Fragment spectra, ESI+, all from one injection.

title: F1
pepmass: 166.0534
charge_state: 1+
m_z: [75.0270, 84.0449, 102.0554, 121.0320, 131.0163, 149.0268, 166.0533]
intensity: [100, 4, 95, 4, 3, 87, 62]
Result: [M+H]+ of C5H11NO3S, probably Methionine sulfoxide, C[S+]([O-])CCC(N)C(=O)O. Likely class: Carboxylic acids and derivatives. Elutes at 37 s.
Peak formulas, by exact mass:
  m/z 75.0270 C3H7S+ (C2H5NO3 lost)
  m/z 102.0554 C4H8NO2+ (piece *CCC(N)C(=O)O)
  m/z 121.0320 C4H9O2S+ (CH3NO lost)
  m/z 149.0268 C5H9O3S+ (NH3 lost)
  m/z 166.0533 C5H12NO3S+ (precursor)
Structure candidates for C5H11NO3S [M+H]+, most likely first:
  Methionine sulfoxide, C[S+]([O-])CCC(N)C(=O)O, p=87%
  other, p=13%

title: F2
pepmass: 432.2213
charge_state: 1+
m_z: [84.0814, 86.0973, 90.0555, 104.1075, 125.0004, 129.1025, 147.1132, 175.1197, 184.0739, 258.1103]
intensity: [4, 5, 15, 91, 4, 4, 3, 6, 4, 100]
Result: Small ions: 104.1075 C5H14NO+, 90.0555 C3H8NO2+, 86.0973 C5H12N+. Possible markers: 104.1075 (choline). No confident formula. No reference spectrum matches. Elutes at 37 s.

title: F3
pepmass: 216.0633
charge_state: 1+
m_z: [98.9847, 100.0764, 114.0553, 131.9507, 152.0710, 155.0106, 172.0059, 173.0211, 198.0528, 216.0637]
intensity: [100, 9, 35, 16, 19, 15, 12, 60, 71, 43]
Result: [M+H]+ of C5H14NO6P, probably glycerol-3-phosphoethanolamine, NCCOP(=O)(O)OCC(O)CO. Elutes at 37 s.
Peak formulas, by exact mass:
  m/z 98.9847 H4O4P+ (C5H11NO2 lost)
  m/z 100.0764 C5H10NO+ (H5O5P lost)
  m/z 114.0553 C5H8NO2+ (H7O4P lost)
  m/z 155.0106 C3H8O5P+ (C2H7NO lost)
  m/z 173.0211 C3H10O6P+ (C2H5N lost)
  m/z 198.0528 C5H13NO5P+ (H2O lost)
  m/z 216.0637 C5H15NO6P+ (precursor)
Structure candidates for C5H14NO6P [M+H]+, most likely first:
  glycerol-3-phosphoethanolamine, NCCOP(=O)(O)OCC(O)CO, p=89%
  other, p=11%

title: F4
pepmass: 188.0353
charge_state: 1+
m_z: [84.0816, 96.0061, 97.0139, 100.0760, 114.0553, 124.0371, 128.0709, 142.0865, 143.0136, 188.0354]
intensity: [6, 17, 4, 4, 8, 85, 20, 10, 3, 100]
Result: [M+Na]+ of C5H11NO3S, probably Methionine sulfoxide, C[S+]([O-])CCC(N)C(=O)O. Elutes at 38 s.
Peak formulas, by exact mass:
  m/z 84.0816 C5H10N+ (HNaO3S lost)
  m/z 96.0061 C2H3NNaO2+ (C3H8OS lost)
  m/z 100.0760 C5H10NO+ (HNaO2S lost)
  m/z 114.0553 C5H8NO2+ (H3NaOS lost)
  m/z 124.0371 C4H7NNaO2+ (CH4OS lost)
  m/z 188.0354 C5H11NNaO3S+ (precursor)
Structure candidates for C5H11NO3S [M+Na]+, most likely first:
  Methionine sulfoxide, C[S+]([O-])CCC(N)C(=O)O, p=78%
  other, p=22%

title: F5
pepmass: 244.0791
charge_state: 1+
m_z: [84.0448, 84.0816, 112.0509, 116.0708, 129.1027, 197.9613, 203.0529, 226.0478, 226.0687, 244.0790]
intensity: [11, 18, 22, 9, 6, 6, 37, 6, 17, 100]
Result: Ion C8H15NNaO6+, likely [M+Na]+ of C8H15NO6; structure open. This scan alone may not settle the call. Elutes at 38 s.
Peak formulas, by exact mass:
  m/z 84.0448 C4H6NO+ (C4H9NaO5 lost)
  m/z 84.0816 C5H10N+ (C3H5NaO6 lost)
  m/z 116.0708 C5H10NO2+ (C3H5NaO4 lost)
  m/z 203.0529 C6H12NaO6+ (C2H3N lost)
  m/z 226.0687 C8H13NNaO5+ (H2O lost)
  m/z 244.0790 C8H15NNaO6+ (precursor)
Structure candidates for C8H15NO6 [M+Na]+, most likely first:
  N-Acetyl-D-Mannosamine, CC(=O)NC(C=O)C(O)C(O)C(O)CO, p=17%
  N-acetylglucosamine, CC(=O)NC1C(O)OC(CO)C(O)C1O, p=9%
  other, p=74%

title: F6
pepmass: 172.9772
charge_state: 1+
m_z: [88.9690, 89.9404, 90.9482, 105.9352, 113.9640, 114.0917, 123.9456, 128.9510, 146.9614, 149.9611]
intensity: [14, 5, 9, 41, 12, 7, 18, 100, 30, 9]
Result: Likely inorganic or metal-containing ion. Elutes at 45 s.

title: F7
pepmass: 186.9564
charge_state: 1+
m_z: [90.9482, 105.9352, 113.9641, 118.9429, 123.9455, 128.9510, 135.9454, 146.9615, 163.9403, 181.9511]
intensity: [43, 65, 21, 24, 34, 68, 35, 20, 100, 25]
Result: Likely inorganic or metal-containing ion. Elutes at 57 s.

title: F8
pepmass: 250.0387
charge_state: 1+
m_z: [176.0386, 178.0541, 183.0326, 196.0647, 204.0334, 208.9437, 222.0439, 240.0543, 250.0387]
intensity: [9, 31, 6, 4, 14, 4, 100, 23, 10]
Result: Likely calcium adduct ion: CaC10H12NO4+. Elutes at 64 s.

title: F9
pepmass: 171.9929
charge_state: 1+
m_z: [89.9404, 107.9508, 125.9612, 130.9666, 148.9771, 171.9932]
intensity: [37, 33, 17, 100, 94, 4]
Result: Likely inorganic or metal-containing ion. Elutes at 64 s.

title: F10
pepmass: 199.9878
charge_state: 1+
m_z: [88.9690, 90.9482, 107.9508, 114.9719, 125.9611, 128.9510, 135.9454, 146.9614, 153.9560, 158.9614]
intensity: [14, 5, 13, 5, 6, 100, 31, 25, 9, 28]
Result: Likely inorganic or metal-containing ion. Elutes at 64 s.

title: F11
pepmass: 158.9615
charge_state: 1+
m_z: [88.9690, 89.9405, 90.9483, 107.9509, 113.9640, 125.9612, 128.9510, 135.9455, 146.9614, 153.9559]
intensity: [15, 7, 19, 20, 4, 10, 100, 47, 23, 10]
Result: Likely inorganic or metal-containing ion. Elutes at 68 s.

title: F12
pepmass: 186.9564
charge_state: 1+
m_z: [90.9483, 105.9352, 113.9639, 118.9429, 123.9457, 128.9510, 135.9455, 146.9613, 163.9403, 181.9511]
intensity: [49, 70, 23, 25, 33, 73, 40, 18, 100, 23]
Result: Likely inorganic or metal-containing ion. Elutes at 78 s.

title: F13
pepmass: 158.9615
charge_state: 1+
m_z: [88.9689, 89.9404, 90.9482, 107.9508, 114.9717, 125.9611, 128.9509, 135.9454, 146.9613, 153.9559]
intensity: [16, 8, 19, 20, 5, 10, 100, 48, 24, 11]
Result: Likely inorganic or metal-containing ion. Elutes at 93 s.

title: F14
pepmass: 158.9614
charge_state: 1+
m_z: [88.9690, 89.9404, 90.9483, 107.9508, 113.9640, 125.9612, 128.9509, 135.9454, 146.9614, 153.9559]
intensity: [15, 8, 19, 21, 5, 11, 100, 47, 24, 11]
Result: Likely inorganic or metal-containing ion. Elutes at 119 s.

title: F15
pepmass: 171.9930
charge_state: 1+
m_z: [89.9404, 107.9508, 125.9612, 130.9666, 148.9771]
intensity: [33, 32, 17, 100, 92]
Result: Likely inorganic or metal-containing ion. Elutes at 125 s.

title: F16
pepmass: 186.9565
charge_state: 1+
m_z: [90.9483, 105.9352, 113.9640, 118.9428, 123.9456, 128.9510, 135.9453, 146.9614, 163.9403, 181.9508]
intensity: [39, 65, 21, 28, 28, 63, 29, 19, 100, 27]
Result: Likely inorganic or metal-containing ion. Elutes at 127 s.

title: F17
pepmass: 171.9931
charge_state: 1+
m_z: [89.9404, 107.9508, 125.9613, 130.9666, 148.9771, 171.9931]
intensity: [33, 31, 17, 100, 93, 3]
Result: Likely inorganic or metal-containing ion. Elutes at 157 s.

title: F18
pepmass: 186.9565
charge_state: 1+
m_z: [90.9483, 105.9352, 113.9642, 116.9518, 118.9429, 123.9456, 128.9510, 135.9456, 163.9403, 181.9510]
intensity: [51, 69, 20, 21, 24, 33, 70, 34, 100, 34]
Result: Likely inorganic or metal-containing ion. Elutes at 158 s.

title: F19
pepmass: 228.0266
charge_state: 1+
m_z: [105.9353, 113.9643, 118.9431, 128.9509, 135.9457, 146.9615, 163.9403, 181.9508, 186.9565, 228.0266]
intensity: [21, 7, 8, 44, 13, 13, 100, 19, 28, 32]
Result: Likely inorganic or metal-containing ion. Elutes at 165 s.

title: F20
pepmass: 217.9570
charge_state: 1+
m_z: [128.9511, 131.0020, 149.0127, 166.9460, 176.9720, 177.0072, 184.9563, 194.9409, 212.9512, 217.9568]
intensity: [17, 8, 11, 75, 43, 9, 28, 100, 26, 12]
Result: Likely inorganic or metal-containing ion. Elutes at 175 s.

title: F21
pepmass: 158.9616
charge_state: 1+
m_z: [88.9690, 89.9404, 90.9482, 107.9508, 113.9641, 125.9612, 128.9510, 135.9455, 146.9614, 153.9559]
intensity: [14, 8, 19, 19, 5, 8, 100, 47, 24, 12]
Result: Likely inorganic or metal-containing ion. Elutes at 176 s.

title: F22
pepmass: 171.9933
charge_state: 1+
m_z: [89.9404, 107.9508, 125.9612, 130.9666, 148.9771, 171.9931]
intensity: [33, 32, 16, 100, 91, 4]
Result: Likely inorganic or metal-containing ion. Elutes at 198 s.

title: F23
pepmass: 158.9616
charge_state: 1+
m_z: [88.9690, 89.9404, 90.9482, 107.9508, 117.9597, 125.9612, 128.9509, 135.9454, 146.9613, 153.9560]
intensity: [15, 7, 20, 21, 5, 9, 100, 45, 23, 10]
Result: Likely inorganic or metal-containing ion. Elutes at 207 s.

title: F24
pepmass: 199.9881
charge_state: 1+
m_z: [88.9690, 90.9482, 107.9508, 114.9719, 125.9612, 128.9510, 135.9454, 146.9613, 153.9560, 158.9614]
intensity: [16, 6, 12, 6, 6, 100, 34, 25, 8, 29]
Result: Likely inorganic or metal-containing ion. Elutes at 210 s.

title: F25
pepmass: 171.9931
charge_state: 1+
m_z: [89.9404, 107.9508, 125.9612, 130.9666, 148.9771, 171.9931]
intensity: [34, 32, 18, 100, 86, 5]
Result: Likely inorganic or metal-containing ion. Elutes at 224 s.

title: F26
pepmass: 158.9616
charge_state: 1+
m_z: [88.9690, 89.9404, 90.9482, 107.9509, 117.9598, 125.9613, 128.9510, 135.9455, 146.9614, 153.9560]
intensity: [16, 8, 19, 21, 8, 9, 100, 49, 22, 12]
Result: Likely inorganic or metal-containing ion. Elutes at 232 s.

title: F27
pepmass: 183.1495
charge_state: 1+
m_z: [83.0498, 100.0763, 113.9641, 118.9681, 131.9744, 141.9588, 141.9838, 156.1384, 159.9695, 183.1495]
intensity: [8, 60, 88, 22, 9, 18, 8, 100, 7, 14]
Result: Ion C10H19N2O+, likely [M+H]+ of C10H18N2O; structure open. This scan alone may not settle the call. Elutes at 241 s.
Peak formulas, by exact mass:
  m/z 83.0498 C5H7O+ (C5H12N2 lost)
  m/z 100.0763 C5H10NO+ (C5H9N lost)
  m/z 156.1384 C9H18NO+ (HCN lost)
  m/z 183.1495 C10H19N2O+ (precursor)

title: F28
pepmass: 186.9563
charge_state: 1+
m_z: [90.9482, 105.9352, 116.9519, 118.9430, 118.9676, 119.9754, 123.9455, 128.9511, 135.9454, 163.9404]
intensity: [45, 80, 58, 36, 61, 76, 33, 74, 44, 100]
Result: Likely inorganic or metal-containing ion. Elutes at 242 s.

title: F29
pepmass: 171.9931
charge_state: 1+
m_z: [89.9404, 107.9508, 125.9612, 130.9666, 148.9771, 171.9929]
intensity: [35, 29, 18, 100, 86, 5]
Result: Likely inorganic or metal-containing ion. Elutes at 249 s.

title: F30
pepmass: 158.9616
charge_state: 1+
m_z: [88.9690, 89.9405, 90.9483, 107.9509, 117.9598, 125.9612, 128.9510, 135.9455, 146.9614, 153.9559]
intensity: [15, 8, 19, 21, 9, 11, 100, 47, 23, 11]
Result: Likely inorganic or metal-containing ion. Elutes at 253 s.

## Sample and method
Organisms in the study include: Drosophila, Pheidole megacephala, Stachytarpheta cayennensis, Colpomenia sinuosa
Instrument: Q Exactive
Latitude and longitude as deposited: 21.63 N, 158.04 W
Method: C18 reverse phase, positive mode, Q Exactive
Extract: methanol-water (4:1)
Material: insect
Title: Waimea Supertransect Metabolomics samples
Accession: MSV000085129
